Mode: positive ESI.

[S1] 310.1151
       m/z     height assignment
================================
   55.0280       0.04  C2H3N2+
   57.0346       0.04   C3H5O+
   65.0137       0.05   C3HN2+
   67.0296       0.07  C3H3N2+
   92.0236       0.28  C4H2N3+
   94.0392       0.12  C4H4N3+
  109.0499       0.15
  119.0357       1.00  C5H3N4+
  136.0611       0.35
Identity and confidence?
C12H16N5O5+; most likely C12H15N5O5 as [M+H]+. No structure assigned. Observed at 0.6 min.
Candidates for C12H15N5O5 [M+H]+, with the chance of each: 0.26 CC(=O)OCC1OC(n2cnc3c(N)ncnc32)C(O)C1O; 0.74 something else

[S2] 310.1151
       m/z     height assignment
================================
   55.0167       0.06   C3H3O+
   67.0283       0.11  C3H3N2+
   69.0331       0.08   C4H5O+
   92.0236       0.20  C4H2N3+
   94.0380       0.10
  109.0496       0.06
  119.0350       1.00
  120.0371       0.09
  136.0609       0.28
Annotation?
C12H16N5O5+; most likely C12H15N5O5 as [M+H]+. No structure assigned. Observed at 0.6 min.
Candidates for C12H15N5O5 [M+H]+, with the chance of each: 0.26 CC(=O)OCC1OC(n2cnc3c(N)ncnc32)C(O)C1O; 0.74 something else

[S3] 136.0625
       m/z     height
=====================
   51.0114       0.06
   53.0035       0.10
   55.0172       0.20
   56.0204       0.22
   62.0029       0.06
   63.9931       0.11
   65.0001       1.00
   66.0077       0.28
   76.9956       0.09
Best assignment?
Tentative composition C5H6N5+. A better scan would help confirm this. Much of the strong signal is not assigned to this ion. Observed at 0.6 min.

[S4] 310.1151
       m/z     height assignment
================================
   55.0175       0.05   C3H3O+
   64.9996       0.08
   67.0151       0.23
   70.9973       0.04
   92.0052       0.29
   94.0200       0.19
  119.0111       1.00
  120.0110       0.06
  136.0337       0.38
Annotation?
C12H16N5O5+; most likely C12H15N5O5 as [M+H]+. No structure assigned. A better scan would help confirm this. Observed at 0.6 min.
Candidates for C12H15N5O5 [M+H]+, with the chance of each: 0.19 CC(=O)OCC1OC(n2cnc3c(N)ncnc32)C(O)C1O; 0.81 something else

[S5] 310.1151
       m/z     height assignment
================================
   55.0173       0.04   C3H3O+
   55.0295       0.05  C2H3N2+
   57.0339       0.06   C3H5O+
   65.0141       0.19   C3HN2+
   67.0288       0.27  C3H3N2+
   69.0329       0.06
   92.0233       0.57  C4H2N3+
   94.0394       0.25  C4H4N3+
   95.0417       0.05
  109.0491       0.09
  119.0353       1.00  C5H3N4+
  120.0383       0.17
  136.0618       0.53  C5H6N5+
Annotation?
C12H16N5O5+; most likely C12H15N5O5 as [M+H]+. No structure assigned. Observed at 0.6 min.
Candidates for C12H15N5O5 [M+H]+, with the chance of each: 0.26 CC(=O)OCC1OC(n2cnc3c(N)ncnc32)C(O)C1O; 0.74 something else

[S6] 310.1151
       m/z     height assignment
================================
   55.0278       0.17  C2H3N2+
   65.0134       0.11   C3HN2+
   67.0290       0.17  C3H3N2+
   82.0406       0.06  C3H4N3+
   85.0521       0.05
   92.0236       0.27  C4H2N3+
   94.0400       0.21  C4H4N3+
  109.0509       0.08  C4H5N4+
  119.0347       1.00
  120.0375       0.13
  136.0605       0.52
Annotation?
C12H16N5O5+; most likely C12H15N5O5 as [M+H]+. No structure assigned. Observed at 0.6 min.
Candidates for C12H15N5O5 [M+H]+, with the chance of each: 0.26 CC(=O)OCC1OC(n2cnc3c(N)ncnc32)C(O)C1O; 0.74 something else

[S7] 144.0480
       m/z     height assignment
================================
   50.0184       0.18
   51.0228       1.00 C4H3+ (C2H7NOS lost)
   52.0250       0.16
   53.0396       0.41 C4H5+ (C2H5NOS lost)
   54.0335       0.32 C3H4N+ (C3H6OS lost)
   55.0424       0.13
   57.9875       0.11
   58.9957       0.34 C2H3S+ (C4H7NO lost)
   63.0188       0.27
   65.0426       0.15
   67.0420       0.05
   69.0422       0.30
   70.9923       0.32
   77.0354       0.19
   78.0338       0.17 C5H4N+ (CH6OS lost)
   85.0101       0.39 C4H5S+ (C2H5NO lost)
   86.0149       0.13
   89.0385       0.11
  103.0370       0.09
  104.0513       0.10
  118.0666       0.12
  131.0610       0.23
What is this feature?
C6H10NOS+; most likely C6H9NOS as [M+H]+. No structure assigned. Observed at 0.6 min.

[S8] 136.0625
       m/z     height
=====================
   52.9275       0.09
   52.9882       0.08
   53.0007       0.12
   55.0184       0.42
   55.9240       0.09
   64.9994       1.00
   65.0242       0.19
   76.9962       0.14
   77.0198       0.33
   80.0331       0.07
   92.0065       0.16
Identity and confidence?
Tentative composition C5H6N5+. A better scan would help confirm this. Much of the strong signal is not assigned to this ion. Observed at 0.6 min.

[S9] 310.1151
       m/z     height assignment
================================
   55.0176       0.05   C3H3O+
   64.9983       0.06
   67.0149       0.08
   92.0043       0.11
   94.0197       0.15
  119.0095       1.00 C2H3N2O4+
  120.0111       0.06
  136.0325       0.33
  137.0356       0.05
What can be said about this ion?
C12H16N5O5+; most likely C12H15N5O5 as [M+H]+. No structure assigned. A better scan would help confirm this. Observed at 0.6 min.
Candidates for C12H15N5O5 [M+H]+, with the chance of each: 0.19 CC(=O)OCC1OC(n2cnc3c(N)ncnc32)C(O)C1O; 0.81 something else

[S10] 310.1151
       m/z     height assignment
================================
   55.0192       0.18   C3H3O+
   63.0220       0.05    C5H3+
   67.0284       0.15  C3H3N2+
   69.0330       0.04
   70.0615       0.05
   71.0134       0.13  C3H3O2+
   77.0138       0.11   C4HN2+
   82.0392       0.05  C3H4N3+
   92.0243       0.32  C4H2N3+
   94.0382       0.14  C4H4N3+
  109.0520       0.04
  119.0352       1.00  C5H3N4+
  120.0368       0.15
  136.0605       0.59
Identity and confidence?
C12H16N5O5+; most likely C12H15N5O5 as [M+H]+. No structure assigned. Observed at 0.7 min.
Candidates for C12H15N5O5 [M+H]+, with the chance of each: 0.26 CC(=O)OCC1OC(n2cnc3c(N)ncnc32)C(O)C1O; 0.74 something else

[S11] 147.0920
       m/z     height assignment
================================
   50.0150       0.05
   51.0227       1.00 C4H3+ (C5H8N2 lost)
   52.0292       0.36
   53.0385       0.34 C4H5+ (C5H6N2 lost)
   54.0361       0.05
   56.0479       0.09 C3H6N+ (C6H5N lost)
   63.0232       0.43 C5H3+ (C4H8N2 lost)
   65.0369       0.27 C5H5+ (C4H6N2 lost)
   75.0240       0.34
   77.0116       0.06 C4HN2+ (C5H10 lost)
   77.0379       0.15 C6H5+ (C3H6N2 lost)
   78.0360       0.28
   80.0464       0.41
   81.0381       0.16
   89.0389       0.10 C7H5+ (C2H6N2 lost)
   91.0367       0.05
   92.0327       0.06
  102.0346       0.11 C7H4N+ (C2H7N lost)
  131.0600       0.07 C8H7N2+ (CH4 lost)
Best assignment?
[M+H]+ of C9H10N2; best candidate, uncertain: Dimethylbenzimidazole, Cc1cc2nc[nH]c2cc1C. Observed at 0.7 min.
Candidates for C9H10N2 [M+H]+, with the chance of each: 0.50 Dimethylbenzimidazole, Cc1cc2nc[nH]c2cc1C; 0.06 1,3-Dimethylpyrrolo[1,2-a]pyrazine, Cc1cn2cccc2c(C)n1; 0.05 3,4-Dimethylpyrrolo[1,2-a]pyrazine, Cc1ncc2cccn2c1C; 0.39 something else

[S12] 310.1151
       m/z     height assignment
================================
   55.0281       0.07  C2H3N2+
   65.0136       0.09   C3HN2+
   67.0289       0.14  C3H3N2+
   92.0235       0.19  C4H2N3+
   94.0402       0.08  C4H4N3+
  109.0505       0.07
  119.0346       1.00
  120.0365       0.19
  136.0609       0.21
  137.0662       0.07
What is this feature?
C12H16N5O5+; most likely C12H15N5O5 as [M+H]+. No structure assigned. Observed at 0.7 min.
Candidates for C12H15N5O5 [M+H]+, with the chance of each: 0.26 CC(=O)OCC1OC(n2cnc3c(N)ncnc32)C(O)C1O; 0.74 something else

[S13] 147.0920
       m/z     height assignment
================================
   50.0158       0.17
   51.0226       1.00 C4H3+ (C5H8N2 lost)
   52.0292       0.49
   53.0370       0.17 C4H5+ (C5H6N2 lost)
   54.0319       0.16
   62.0161       0.07
   63.0219       0.11 C5H3+ (C4H8N2 lost)
   65.0190       0.12
   65.0377       0.31 C5H5+ (C4H6N2 lost)
   66.0361       0.09
   67.0407       0.11
   68.0481       0.11 C4H6N+ (C5H5N lost)
   74.0154       0.12
   77.0379       0.23 C6H5+ (C3H6N2 lost)
   78.0305       0.18
   79.0364       0.17
   90.0407       0.05
   93.0436       0.07 C5H5N2+ (C4H6 lost)
  102.0366       0.11
  104.0514       0.40
  143.0564       0.08
What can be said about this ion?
[M+H]+ of C9H10N2; best candidate, uncertain: Dimethylbenzimidazole, Cc1cc2nc[nH]c2cc1C. Observed at 0.7 min.
Candidates for C9H10N2 [M+H]+, with the chance of each: 0.51 Dimethylbenzimidazole, Cc1cc2nc[nH]c2cc1C; 0.06 1,3-Dimethylpyrrolo[1,2-a]pyrazine, Cc1cn2cccc2c(C)n1; 0.05 3,4-Dimethylpyrrolo[1,2-a]pyrazine, Cc1ncc2cccn2c1C; 0.38 something else

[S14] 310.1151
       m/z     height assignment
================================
   55.0174       0.09   C3H3O+
   55.0303       0.07  C2H3N2+
   57.0317       0.09
   65.0383       0.07    C5H5+
   67.0288       0.15  C3H3N2+
   92.0243       0.24  C4H2N3+
   94.0389       0.21  C4H4N3+
  119.0361       1.00
  120.0368       0.08
  136.0603       0.41
  137.0405       0.05
What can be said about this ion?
C12H16N5O5+; most likely C12H15N5O5 as [M+H]+. No structure assigned. Observed at 0.7 min.
Candidates for C12H15N5O5 [M+H]+, with the chance of each: 0.26 CC(=O)OCC1OC(n2cnc3c(N)ncnc32)C(O)C1O; 0.74 something else

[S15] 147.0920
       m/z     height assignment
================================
   50.0138       0.15
   51.0227       1.00 C4H3+ (C5H8N2 lost)
   52.0171       0.10 C3H2N+ (C6H9N lost)
   52.0312       0.07
   53.0381       0.07 C4H5+ (C5H6N2 lost)
   54.0333       0.15 C3H4N+ (C6H7N lost)
   64.0249       0.05
   65.0362       0.20
   67.0534       0.06 C5H7+ (C4H4N2 lost)
   77.0384       0.54 C6H5+ phenyl
   78.0352       0.07 C5H4N+ (C4H7N lost)
   79.0296       0.07 C4H3N2+ (C5H8 lost)
   80.0495       0.07 C5H6N+ (C4H5N lost)
   81.0420       0.08
   92.0381       0.04
  104.0497       0.08 C7H6N+ (C2H5N lost)
  130.0646       0.06 C9H8N+ (NH3 lost)
What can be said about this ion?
[M+H]+ of C9H10N2, probably Dimethylbenzimidazole, Cc1cc2nc[nH]c2cc1C. Observed at 0.7 min.
Candidates for C9H10N2 [M+H]+, with the chance of each: 0.71 Dimethylbenzimidazole, Cc1cc2nc[nH]c2cc1C; 0.29 something else

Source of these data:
Source: Antarctic bacteria
Instrument: Agilent QTOF
Study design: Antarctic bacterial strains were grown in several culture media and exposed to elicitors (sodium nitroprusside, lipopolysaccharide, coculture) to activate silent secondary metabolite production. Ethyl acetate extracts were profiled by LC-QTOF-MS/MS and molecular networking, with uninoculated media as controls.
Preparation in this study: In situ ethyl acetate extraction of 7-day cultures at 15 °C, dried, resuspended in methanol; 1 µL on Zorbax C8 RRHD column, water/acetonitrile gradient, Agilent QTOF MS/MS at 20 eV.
Treatment: sodium nitroprusside (SNP)
Medium: YES
Dataset: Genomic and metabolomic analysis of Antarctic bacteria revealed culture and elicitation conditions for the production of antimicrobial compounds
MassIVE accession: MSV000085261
